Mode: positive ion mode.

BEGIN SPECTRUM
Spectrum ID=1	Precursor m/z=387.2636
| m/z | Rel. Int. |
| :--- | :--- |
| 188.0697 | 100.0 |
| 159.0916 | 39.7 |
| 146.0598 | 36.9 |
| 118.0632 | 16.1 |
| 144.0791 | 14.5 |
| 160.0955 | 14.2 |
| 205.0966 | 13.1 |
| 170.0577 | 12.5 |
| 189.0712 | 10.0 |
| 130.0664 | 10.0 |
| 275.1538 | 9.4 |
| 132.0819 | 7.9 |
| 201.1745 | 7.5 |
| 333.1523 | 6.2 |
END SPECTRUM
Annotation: [M+H]+ of C23H34N2O3; a weak lead is N-Lauroyl Tryptophan, CCCCCCCCCCCC(=O)NC(Cc1c[nH]c2ccccc12)C(=O)O or something close to it. Class: Carboxylic acids and derivatives. Estimated probability 0.54. Eluted at 9.8 min.
Structure candidates for C23H34N2O3 [M+H]+, most likely first: N-Lauroyl Tryptophan, CCCCCCCCCCCC(=O)NC(Cc1c[nH]c2ccccc12)C(=O)O, p=0.54 | other, p=0.46
Peaks: 146.0598: C9H8NO+ | 159.0916: C10H11N2+ | 188.0697: C11H10NO2+ | 205.0966: C11H13N2O2+

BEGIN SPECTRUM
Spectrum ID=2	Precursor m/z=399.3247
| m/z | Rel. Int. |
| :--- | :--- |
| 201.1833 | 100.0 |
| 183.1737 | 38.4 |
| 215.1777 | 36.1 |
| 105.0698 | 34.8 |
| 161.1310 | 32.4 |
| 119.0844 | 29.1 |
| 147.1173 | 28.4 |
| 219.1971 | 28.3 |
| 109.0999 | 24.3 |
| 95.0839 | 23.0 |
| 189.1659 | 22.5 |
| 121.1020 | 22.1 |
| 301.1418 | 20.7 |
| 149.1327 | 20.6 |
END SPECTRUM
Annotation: Ion formula probably C27H43O2+. Estimated probability 0.64. Eluted at 9.9 min.
Peaks: 105.0698: C8H9+ | 109.0999: C8H13+ | 119.0844: C9H11+ | 121.1020: C9H13+ | 147.1173: C11H15+ | 149.1327: C11H17+ | 183.1737: C12H23O+ | 201.1833: C12H25O2+ | 215.1777: C16H23+

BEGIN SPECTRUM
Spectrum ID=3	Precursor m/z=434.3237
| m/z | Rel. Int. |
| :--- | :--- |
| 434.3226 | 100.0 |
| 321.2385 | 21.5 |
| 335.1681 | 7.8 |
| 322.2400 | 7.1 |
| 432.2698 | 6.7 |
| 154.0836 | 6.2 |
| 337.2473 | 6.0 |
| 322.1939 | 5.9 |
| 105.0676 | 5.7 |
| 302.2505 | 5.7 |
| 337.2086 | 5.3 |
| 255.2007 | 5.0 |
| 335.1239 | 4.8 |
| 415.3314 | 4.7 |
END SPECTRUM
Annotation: Unassigned. Eluted at 9.9 min.

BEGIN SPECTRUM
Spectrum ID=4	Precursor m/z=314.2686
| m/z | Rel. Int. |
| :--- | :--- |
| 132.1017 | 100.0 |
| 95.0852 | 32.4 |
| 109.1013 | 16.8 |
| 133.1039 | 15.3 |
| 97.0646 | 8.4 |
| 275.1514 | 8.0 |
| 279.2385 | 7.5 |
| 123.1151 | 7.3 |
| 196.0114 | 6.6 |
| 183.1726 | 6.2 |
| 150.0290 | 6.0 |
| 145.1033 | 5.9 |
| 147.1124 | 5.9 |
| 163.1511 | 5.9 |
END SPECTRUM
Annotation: Ion C18H36NO3+, likely [M+H]+ of C18H35NO3; structure open. Estimated probability 0.77. Eluted at 10.0 min.
Peaks: 95.0852: C7H11+ | 97.0646: C6H9O+ | 109.1013: C8H13+ | 132.1017: C6H14NO2+

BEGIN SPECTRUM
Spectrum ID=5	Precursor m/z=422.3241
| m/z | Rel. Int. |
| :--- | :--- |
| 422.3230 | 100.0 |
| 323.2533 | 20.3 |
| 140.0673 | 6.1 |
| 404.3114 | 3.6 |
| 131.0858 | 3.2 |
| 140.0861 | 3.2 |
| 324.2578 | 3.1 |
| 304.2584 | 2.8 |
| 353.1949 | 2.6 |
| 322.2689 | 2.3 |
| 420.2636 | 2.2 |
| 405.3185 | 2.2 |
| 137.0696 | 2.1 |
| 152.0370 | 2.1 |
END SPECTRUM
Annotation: Ion formula probably C23H45NNaO4+. Estimated probability 0.53. Eluted at 10.1 min.
Peaks: 131.0858: C10H11+ | 140.0673: C5H11NNaO2+ | 304.2584: C18H35NNaO+ | 322.2689: C18H37NNaO2+ | 323.2533: C18H36NaO3+ (loss of C5H9NO) | 404.3114: C23H43NNaO3+ (loss of H2O) | 422.3230: precursor

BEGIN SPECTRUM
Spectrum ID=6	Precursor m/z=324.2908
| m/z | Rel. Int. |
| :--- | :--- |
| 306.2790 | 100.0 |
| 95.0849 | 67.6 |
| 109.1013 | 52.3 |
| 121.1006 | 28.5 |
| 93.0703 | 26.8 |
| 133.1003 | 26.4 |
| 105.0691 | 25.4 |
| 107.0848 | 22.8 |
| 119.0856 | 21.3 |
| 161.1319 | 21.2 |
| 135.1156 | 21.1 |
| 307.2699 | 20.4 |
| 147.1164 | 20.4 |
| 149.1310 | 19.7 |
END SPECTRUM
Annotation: Ion C20H38NO2+, likely [M+H]+ of C20H37NO2; structure open. Estimated probability 0.93. Eluted at 10.3 min.
Peaks: 93.0703: C7H9+ | 95.0849: C7H11+ | 105.0691: C8H9+ | 107.0848: C8H11+ | 109.1013: C8H13+ | 119.0856: C9H11+ | 121.1006: C9H13+ | 133.1003: C10H13+ | 135.1156: C10H15+ | 147.1164: C11H15+ | 149.1310: C11H17+ | 161.1319: C12H17+ | 306.2790: C20H36NO+ (loss of H2O)

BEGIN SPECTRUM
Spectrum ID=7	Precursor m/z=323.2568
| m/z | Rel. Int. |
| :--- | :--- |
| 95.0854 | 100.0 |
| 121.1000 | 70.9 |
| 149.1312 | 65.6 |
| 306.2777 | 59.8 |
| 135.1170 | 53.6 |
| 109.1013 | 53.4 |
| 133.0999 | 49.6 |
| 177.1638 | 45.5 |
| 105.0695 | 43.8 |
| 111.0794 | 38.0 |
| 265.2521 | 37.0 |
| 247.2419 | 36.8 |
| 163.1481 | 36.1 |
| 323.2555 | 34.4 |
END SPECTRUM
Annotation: The ion is C20H35O3+. A better scan would help confirm this. Estimated probability 0.95. Eluted at 10.3 min.
Peaks: 95.0854: C7H11+ | 105.0695: C8H9+ | 109.1013: C8H13+ | 111.0794: C7H11O+ | 121.1000: C9H13+ | 133.0999: C10H13+ | 135.1170: C10H15+ | 149.1312: C11H17+ | 163.1481: C12H19+ | 177.1638: C13H21+ | 247.2419: C18H31+ (loss of C2H4O3) | 265.2521: C18H33O+ (loss of C2H2O2) | 323.2555: precursor

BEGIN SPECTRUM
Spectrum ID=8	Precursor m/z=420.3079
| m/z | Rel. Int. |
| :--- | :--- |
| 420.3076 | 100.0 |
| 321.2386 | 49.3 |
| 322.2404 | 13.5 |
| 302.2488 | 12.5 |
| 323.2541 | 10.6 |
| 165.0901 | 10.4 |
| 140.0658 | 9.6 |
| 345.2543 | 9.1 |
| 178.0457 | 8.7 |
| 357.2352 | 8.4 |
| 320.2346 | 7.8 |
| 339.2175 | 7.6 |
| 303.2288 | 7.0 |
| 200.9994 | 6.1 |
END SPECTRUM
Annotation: Ion formula probably C23H43NNaO4+. Another ion of the same compound would help confirm this. Estimated probability 0.69. Eluted at 10.4 min.
Peaks: 165.0901: C10H13O2+ | 302.2488: C20H32NO+ | 303.2288: C18H32NaO2+ | 321.2386: C18H34NaO3+ (loss of C5H9NO) | 323.2541: C18H36NaO3+ (loss of C5H7NO) | 420.3076: precursor

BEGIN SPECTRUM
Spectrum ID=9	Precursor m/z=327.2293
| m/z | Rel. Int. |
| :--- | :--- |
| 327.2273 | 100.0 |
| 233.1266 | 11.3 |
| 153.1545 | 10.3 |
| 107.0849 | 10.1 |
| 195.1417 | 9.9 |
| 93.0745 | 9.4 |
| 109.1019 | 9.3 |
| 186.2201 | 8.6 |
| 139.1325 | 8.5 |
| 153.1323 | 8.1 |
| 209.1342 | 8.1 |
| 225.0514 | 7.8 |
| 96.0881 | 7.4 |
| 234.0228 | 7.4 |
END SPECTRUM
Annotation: Ion formula probably C20H32NaO2+. A better scan would help confirm this. Eluted at 10.4 min.

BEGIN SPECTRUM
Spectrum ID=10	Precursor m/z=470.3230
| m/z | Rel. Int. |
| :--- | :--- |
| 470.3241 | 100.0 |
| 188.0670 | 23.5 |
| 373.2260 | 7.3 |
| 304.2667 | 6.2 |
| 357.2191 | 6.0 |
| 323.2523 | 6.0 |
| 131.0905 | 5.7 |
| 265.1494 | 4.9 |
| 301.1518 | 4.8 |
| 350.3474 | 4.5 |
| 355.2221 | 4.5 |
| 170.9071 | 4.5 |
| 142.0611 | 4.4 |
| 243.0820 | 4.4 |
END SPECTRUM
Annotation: Ion formula probably C27H45NNaO4+. A better scan would help confirm this. Eluted at 10.5 min.

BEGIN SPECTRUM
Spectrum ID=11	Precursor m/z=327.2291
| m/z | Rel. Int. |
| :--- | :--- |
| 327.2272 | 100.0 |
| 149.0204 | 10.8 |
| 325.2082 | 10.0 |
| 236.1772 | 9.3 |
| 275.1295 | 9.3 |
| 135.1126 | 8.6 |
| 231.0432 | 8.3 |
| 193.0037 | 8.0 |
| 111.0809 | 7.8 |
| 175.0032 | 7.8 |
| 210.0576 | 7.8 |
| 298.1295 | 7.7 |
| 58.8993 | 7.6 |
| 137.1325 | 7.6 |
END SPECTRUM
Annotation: Ion formula probably C20H32NaO2+. A better scan would help confirm this. Eluted at 10.5 min.

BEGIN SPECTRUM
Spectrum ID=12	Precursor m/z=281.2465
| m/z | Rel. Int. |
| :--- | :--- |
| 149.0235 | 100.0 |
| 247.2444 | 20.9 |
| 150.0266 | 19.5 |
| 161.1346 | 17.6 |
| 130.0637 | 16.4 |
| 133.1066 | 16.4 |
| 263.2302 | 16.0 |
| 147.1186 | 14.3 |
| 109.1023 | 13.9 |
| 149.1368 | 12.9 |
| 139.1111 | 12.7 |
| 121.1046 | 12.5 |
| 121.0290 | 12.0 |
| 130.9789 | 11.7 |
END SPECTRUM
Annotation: The ion is C18H33O2+. A better scan would help confirm this. Much of the strong signal is not assigned to this ion. Eluted at 10.6 min.

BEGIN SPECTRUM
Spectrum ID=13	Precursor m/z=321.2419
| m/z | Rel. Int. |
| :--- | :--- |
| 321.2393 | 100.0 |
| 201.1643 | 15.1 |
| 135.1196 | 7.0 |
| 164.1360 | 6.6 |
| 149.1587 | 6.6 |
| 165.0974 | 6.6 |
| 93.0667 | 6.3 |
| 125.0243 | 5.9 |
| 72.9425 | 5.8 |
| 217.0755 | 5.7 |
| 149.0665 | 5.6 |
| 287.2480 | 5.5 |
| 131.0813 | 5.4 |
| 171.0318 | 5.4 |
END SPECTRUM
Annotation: The ion is C20H33O3+. Eluted at 10.6 min.

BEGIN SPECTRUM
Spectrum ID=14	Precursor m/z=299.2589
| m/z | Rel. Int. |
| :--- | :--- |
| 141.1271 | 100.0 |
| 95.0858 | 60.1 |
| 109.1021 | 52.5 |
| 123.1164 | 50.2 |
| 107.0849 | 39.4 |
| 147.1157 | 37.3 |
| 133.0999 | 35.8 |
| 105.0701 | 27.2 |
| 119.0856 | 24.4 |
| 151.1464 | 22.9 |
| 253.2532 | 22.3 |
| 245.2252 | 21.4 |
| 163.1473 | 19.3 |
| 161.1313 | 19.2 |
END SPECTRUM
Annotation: Ion formula probably C18H35O3+. Estimated probability 0.90. Eluted at 10.6 min.
Peaks: 95.0858: C7H11+ | 105.0701: C8H9+ | 107.0849: C8H11+ | 109.1021: C8H13+ | 119.0856: C9H11+ | 123.1164: C9H15+ | 133.0999: C10H13+ | 141.1271: C9H17O+ | 147.1157: C11H15+ | 161.1313: C12H17+ | 163.1473: C12H19+ | 245.2252: C18H29+ (loss of 3 H2O) | 253.2532: C17H33O+ (loss of CH2O2)

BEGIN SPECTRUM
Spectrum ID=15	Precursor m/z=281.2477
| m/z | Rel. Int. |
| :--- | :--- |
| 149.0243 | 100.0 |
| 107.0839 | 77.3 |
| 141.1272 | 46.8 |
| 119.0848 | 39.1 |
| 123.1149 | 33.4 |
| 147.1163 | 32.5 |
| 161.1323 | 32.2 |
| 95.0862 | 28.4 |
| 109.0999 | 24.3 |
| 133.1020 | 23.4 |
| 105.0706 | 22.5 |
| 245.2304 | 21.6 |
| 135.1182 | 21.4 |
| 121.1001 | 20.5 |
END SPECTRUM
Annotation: The ion is C18H33O2+. Much of the strong signal is not assigned to this ion. Eluted at 10.6 min.

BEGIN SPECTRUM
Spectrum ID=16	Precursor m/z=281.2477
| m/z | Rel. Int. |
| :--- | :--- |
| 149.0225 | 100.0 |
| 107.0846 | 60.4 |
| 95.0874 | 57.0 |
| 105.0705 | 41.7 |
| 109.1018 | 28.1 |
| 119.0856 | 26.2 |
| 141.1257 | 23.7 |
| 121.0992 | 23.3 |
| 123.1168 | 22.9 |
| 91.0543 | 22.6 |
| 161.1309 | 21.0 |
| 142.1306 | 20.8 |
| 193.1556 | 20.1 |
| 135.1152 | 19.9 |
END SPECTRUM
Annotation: The ion is C18H33O2+. Much of the strong signal is not assigned to this ion. Eluted at 10.6 min.

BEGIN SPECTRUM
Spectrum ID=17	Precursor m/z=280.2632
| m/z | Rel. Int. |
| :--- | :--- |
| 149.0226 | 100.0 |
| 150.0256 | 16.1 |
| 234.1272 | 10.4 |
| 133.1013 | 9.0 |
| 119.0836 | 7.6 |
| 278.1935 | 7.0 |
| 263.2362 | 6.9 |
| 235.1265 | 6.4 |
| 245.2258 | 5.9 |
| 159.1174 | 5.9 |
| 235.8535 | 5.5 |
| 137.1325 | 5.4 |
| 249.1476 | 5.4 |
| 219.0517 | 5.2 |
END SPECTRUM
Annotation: Ion formula probably C18H34NO+. Much of the strong signal is not assigned to this ion. Eluted at 10.8 min.

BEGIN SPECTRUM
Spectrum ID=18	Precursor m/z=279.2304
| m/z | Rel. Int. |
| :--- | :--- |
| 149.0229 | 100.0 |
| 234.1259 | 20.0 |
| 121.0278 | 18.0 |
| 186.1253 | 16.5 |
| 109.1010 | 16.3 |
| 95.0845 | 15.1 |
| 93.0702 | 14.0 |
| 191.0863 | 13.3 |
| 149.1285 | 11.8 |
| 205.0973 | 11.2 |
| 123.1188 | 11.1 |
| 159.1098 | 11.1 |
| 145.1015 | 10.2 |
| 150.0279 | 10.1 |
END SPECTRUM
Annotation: The ion is C18H31O2+. A better scan would help confirm this. Much of the strong signal is not assigned to this ion. Eluted at 11.1 min.

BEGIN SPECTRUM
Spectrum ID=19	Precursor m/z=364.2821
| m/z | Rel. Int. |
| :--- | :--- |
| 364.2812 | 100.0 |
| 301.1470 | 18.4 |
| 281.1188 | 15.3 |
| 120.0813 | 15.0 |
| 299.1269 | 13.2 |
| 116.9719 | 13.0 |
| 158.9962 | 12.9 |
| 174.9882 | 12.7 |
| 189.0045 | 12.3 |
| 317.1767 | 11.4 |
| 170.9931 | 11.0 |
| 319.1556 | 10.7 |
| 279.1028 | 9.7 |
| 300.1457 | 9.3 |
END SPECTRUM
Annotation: The ion is C20H39NNaO3+. Another ion of the same compound would help confirm this. Eluted at 11.2 min.

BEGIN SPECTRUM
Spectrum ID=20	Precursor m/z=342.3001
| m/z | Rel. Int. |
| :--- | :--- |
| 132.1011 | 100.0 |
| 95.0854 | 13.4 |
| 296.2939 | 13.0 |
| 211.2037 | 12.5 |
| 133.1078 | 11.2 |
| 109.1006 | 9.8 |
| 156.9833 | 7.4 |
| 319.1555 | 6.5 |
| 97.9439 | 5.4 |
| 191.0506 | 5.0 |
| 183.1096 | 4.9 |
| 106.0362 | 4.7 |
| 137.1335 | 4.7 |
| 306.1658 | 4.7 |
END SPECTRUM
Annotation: Ion C20H40NO3+, likely [M+H]+ of C20H39NO3; structure open. Class: Carboxylic acids and derivatives. Estimated probability 0.81. Eluted at 11.2 min.
Peaks: 95.0854: C7H11+ | 109.1006: C8H13+ | 132.1011: C6H14NO2+ | 296.2939: C19H38NO+ (loss of CH2O2)

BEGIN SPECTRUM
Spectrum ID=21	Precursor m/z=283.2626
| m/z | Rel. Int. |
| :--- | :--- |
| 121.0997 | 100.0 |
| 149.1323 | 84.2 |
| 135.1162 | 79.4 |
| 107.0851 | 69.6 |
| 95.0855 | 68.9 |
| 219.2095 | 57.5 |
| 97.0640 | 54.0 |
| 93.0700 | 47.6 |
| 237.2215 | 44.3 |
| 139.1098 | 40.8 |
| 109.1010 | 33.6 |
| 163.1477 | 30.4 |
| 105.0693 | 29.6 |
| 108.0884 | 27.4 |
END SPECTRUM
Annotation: The ion is C18H35O2+. A better scan would help confirm this. Estimated probability 0.93. Eluted at 11.3 min.
Peaks: 93.0700: C7H9+ | 95.0855: C7H11+ | 97.0640: C6H9O+ | 105.0693: C8H9+ | 107.0851: C8H11+ | 109.1010: C8H13+ | 135.1162: C10H15+ | 149.1323: C11H17+ | 219.2095: C16H27+ (loss of C2H8O2) | 237.2215: C16H29O+ (loss of C2H6O)

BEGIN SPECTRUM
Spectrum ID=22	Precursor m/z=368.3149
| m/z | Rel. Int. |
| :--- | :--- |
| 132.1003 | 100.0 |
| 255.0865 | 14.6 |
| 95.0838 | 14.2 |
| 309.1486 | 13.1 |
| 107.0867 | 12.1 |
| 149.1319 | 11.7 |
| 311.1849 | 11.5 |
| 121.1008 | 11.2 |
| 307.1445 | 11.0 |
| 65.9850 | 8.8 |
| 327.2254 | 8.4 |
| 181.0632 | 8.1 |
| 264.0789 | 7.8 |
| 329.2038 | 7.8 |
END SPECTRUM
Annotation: Ion formula probably C22H42NO3+. A better scan would help confirm this. Much of the strong signal is not assigned to this ion. Eluted at 11.5 min.

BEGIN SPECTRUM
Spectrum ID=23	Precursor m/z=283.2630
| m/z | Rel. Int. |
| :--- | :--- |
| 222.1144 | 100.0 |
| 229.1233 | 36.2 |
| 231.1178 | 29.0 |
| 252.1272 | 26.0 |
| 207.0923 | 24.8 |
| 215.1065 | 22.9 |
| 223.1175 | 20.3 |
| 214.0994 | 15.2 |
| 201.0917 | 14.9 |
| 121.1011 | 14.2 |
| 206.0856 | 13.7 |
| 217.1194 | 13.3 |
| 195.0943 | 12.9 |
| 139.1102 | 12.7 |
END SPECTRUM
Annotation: Ion formula probably C18H35O2+. A better scan would help confirm this. Much of the strong signal is not assigned to this ion. Eluted at 11.6 min.

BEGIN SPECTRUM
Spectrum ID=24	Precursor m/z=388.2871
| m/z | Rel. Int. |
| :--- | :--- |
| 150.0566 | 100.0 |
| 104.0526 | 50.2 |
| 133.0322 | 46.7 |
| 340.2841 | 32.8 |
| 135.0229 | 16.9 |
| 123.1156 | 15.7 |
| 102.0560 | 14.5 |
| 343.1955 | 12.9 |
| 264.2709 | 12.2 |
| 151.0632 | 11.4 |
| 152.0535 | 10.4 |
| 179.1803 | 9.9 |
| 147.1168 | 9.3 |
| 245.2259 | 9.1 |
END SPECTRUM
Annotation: The ion is C21H42NO3S+. Eluted at 11.8 min.

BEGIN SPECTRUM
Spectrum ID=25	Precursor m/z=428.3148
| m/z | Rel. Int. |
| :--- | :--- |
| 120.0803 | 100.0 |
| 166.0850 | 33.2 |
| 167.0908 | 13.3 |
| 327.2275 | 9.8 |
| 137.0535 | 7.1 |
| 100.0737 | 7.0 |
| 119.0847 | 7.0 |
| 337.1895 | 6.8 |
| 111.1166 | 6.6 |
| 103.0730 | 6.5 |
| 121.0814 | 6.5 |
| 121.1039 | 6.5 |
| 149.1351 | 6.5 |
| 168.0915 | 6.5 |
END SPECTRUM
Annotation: A weak lead: FA 18:2 amide of phenylalanine, C27H41NO3, [M+H]+. Estimated probability 0.50. Eluted at 11.8 min.
Peaks: 111.1166: C8H15+ | 119.0847: C9H11+ | 120.0803: C8H10N+ | 166.0850: C9H12NO2+

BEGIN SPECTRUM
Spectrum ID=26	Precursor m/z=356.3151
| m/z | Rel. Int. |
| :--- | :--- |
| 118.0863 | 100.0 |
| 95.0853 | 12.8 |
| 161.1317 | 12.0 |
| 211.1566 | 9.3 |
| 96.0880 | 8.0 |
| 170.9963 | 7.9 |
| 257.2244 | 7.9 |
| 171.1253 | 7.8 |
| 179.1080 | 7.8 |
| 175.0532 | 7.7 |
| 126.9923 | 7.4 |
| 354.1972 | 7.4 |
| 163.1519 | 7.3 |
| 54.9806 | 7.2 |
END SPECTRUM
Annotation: [M+H]+ of C21H41NO3; probably N-Palmitoyl valine, CCCCCCCCCCCCCCCC(=O)NC(C(=O)O)C(C)C or a near isomer. Estimated probability 0.76. Eluted at 11.9 min.
Structure candidates for C21H41NO3 [M+H]+, most likely first: N-Palmitoyl valine, CCCCCCCCCCCCCCCC(=O)NC(C(=O)O)C(C)C, p=0.15 | other, p=0.85
Peaks: 95.0853: C7H11+ | 118.0863: C5H12NO2+ | 161.1317: C12H17+ | 257.2244: C19H29+ (loss of C2H13NO3)

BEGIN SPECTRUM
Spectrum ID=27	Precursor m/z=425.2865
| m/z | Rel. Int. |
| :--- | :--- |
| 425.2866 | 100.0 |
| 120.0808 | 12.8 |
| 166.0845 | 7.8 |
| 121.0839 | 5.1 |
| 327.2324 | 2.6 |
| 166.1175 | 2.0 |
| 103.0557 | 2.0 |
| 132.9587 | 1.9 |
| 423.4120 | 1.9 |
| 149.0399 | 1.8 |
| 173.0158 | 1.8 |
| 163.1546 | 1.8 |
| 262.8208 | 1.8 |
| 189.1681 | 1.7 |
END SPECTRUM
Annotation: Low-mass fragments fit 163.1546 C6H19N4O+, 120.0808 C8H10N+. Eluted at 11.9 min.

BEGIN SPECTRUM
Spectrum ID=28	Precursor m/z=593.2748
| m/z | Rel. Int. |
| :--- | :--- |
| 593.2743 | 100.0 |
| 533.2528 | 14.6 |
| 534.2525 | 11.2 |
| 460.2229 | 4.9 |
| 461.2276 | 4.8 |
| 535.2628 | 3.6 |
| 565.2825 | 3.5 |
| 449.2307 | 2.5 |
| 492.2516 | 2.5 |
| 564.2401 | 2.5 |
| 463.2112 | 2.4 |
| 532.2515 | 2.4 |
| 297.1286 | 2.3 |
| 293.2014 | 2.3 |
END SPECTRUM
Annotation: Ion formula probably C35H37N4O5+. A better scan would help confirm this. Estimated probability 0.78. Eluted at 12.2 min.
Peaks: 293.2014: C20H25N2+ | 297.1286: C22H17O+ | 461.2276: C27H31N3O4+• | 463.2112: C29H27N4O2+ | 533.2528: C33H33N4O3+ (loss of C2H4O2) | 534.2525: C34H34N2O4+• | 565.2825: C34H37N4O4+ (loss of CO) | 593.2743: precursor

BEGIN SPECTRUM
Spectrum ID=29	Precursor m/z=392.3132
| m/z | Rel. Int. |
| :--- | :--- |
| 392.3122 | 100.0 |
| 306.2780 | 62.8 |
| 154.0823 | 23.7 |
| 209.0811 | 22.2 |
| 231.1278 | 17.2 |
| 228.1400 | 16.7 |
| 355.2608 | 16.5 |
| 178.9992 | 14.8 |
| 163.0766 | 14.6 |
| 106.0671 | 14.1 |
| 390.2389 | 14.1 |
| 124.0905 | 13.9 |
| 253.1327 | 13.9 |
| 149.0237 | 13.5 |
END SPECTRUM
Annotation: The ion is C22H43NNaO3+. Another ion of the same compound would help confirm this. Much of the strong signal is not assigned to this ion. Eluted at 12.2 min.

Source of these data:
The study covers: Homo sapiens, Rattus norvegicus
Acquired on: maXis
Preparation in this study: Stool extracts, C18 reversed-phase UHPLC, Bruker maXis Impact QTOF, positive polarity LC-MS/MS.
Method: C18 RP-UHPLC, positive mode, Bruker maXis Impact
Material: stool
Study: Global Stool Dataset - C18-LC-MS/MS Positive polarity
